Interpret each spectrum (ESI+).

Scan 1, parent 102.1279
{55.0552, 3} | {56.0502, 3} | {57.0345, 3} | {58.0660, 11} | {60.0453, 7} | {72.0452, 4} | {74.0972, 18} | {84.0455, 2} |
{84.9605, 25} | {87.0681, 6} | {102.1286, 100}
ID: Tentative composition C6H16N+. tR 26.9 min. Collision energy 30.

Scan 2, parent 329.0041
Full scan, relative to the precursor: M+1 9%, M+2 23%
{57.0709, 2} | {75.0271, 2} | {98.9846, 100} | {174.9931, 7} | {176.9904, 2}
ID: Tentative composition C9H19Cl3O4P+. Class: Organic phosphoric acids and derivatives. The selected precursor is its M+2 isotope peak. tR 27.0 min. Collision energy 30.

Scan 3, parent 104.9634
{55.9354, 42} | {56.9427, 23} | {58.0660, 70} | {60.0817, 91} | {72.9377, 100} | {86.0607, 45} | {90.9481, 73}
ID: Reads as iron adduct ion (FeCH5O2+). tR 27.0 min. Collision energy 30.

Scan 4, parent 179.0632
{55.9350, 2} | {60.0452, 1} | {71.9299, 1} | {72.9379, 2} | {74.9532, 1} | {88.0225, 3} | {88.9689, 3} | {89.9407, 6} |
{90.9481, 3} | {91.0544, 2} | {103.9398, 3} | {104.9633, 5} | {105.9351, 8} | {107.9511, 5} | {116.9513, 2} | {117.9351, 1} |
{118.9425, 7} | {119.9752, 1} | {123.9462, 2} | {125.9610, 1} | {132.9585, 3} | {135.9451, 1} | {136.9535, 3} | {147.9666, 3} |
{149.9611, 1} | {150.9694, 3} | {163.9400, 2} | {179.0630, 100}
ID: Reads as inorganic or metal-containing ion. tR 27.0 min. Collision energy 30.

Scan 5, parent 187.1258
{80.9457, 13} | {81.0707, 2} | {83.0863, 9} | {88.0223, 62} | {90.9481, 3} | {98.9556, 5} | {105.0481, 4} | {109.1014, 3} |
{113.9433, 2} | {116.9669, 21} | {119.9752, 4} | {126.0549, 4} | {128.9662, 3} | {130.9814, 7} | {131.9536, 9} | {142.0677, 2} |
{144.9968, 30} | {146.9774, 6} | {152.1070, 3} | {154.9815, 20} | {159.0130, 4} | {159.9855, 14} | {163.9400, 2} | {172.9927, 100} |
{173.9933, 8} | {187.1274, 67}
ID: C9H19N2S+; most likely C9H18N2S as [M+H]+. No structure assigned. Much of the strong signal is not assigned to this ion. The spectrum may be mixed. tR 26.9 min. Collision energy 30.

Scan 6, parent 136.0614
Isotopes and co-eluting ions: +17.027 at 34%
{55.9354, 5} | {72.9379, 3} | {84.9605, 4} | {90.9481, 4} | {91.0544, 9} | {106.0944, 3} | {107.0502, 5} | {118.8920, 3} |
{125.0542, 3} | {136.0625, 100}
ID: Tentative composition C5H6N5+. May be an in-source fragment. tR 27.0 min. Collision energy 30.

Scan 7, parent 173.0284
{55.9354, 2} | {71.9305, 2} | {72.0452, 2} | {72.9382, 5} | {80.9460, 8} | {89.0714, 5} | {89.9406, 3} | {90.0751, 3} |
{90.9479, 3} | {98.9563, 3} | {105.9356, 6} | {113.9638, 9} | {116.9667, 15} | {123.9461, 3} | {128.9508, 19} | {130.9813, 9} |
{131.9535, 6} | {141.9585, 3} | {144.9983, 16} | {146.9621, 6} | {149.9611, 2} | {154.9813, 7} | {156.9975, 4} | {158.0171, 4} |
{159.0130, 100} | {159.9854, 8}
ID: Reads as inorganic or metal-containing ion. tR 26.9 min. Collision energy 30.

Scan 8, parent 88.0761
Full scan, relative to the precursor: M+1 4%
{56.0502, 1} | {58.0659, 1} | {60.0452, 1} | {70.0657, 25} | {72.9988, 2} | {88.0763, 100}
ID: The ion is C4H10NO+. tR 27.0 min. Collision energy 30.
Ranked candidates: Diethanolamine, OCCNCCO as [M+H-H2O]+ 0.28; 1,2-dimethylaziridin-2-ol, CN1CC1(C)O as [M+H]+ 0.05; 2-(1-Aziridinyl)ethanol, OCCN1CC1 as [M+H]+ 0.04; other 0.63
Fragment ions: m/z 56.0502 C3H6N+; m/z 70.0657 C4H8N+; m/z 88.0763 C4H10NO+ (precursor)

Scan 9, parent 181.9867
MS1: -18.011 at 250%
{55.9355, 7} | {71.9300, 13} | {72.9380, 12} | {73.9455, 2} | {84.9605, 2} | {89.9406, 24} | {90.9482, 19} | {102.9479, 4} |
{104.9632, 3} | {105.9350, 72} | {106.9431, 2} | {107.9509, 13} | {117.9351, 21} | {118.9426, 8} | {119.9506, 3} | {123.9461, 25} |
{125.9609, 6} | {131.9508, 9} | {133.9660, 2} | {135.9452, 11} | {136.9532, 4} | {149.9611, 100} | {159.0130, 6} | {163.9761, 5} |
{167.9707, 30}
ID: Reads as inorganic or metal-containing ion. tR 26.9 min. Collision energy 30.

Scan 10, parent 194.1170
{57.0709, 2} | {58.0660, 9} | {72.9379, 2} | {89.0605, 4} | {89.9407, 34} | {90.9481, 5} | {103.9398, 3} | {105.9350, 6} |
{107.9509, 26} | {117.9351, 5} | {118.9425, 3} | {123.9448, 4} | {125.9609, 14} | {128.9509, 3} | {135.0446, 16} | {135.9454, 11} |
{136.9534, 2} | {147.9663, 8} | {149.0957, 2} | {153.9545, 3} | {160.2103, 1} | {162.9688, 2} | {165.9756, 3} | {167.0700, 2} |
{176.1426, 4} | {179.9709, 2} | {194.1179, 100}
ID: Tentative composition C11H16NO2+. tR 26.9 min. Collision energy 30.

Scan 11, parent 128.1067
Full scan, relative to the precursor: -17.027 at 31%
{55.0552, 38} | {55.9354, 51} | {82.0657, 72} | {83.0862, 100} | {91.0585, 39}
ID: C7H14NO+; most likely C7H13NO as [M+H]+. No structure assigned. tR 27.0 min. Collision energy 30.
Ranked candidates for C7H13NO [M+H]+: N-Cyclohexylformamide, O=CNC1CCCCC1 0.48; Cyclohexanecarboxamide, NC(=O)C1CCCCC1 0.22; CC12OC1CCCC2N (in silico) 0.03; other 0.27
Fragment ions: m/z 55.0552 C4H7+; m/z 82.0657 C5H8N+; m/z 83.0862 C6H11+

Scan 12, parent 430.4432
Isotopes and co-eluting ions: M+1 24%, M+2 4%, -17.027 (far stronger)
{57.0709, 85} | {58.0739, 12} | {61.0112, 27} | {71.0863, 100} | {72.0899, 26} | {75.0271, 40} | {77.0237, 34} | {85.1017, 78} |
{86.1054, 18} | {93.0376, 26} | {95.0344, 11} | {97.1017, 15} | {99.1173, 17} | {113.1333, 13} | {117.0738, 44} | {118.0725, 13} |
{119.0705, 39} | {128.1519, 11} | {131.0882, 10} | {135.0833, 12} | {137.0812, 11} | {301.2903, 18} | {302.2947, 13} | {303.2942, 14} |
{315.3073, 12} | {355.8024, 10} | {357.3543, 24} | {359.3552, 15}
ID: Fragments with one fitting formula: 137.0812 C5H13O4+, 119.0705 C5H11O3+, 113.1333 C8H17+, 99.1173 C7H15+, 97.1017 C7H13+, 85.1017 C6H13+, 77.0237 C2H5O3+. No formula scored well. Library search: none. tR 27.0 min. Collision energy 30.

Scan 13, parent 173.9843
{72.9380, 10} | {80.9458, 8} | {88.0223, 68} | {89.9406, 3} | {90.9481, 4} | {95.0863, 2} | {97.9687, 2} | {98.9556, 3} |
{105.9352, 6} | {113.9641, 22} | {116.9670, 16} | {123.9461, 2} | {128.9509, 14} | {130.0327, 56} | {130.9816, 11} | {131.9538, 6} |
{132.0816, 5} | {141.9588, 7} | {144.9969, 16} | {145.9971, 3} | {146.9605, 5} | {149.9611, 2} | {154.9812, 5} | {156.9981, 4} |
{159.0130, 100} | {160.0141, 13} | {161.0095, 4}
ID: Reads as inorganic or metal-containing ion. tR 26.9 min. Collision energy 30.

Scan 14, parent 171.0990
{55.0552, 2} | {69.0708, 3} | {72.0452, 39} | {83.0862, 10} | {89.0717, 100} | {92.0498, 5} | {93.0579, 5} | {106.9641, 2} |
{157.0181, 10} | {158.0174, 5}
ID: Tentative composition C12H12N+. The selected precursor is its M+1 isotope peak. tR 26.9 min. Collision energy 30.

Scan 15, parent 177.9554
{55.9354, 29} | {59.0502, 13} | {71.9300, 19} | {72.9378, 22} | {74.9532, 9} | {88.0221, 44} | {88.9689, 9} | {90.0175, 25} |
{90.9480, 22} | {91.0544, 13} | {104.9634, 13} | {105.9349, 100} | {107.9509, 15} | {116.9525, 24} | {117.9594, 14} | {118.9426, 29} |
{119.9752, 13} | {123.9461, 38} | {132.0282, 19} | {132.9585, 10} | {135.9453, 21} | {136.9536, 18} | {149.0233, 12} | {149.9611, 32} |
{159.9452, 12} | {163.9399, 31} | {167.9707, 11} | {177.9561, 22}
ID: Reads as inorganic or metal-containing ion. tR 26.9 min. Collision energy 30.

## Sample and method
Organism: Homo sapiens
Instrument: Agilent 6545 QTOF
Strain: MDA-MB-231
Genotype: control (empty vector)
Extract: 80% methanol
Material: breast cancer cells
Run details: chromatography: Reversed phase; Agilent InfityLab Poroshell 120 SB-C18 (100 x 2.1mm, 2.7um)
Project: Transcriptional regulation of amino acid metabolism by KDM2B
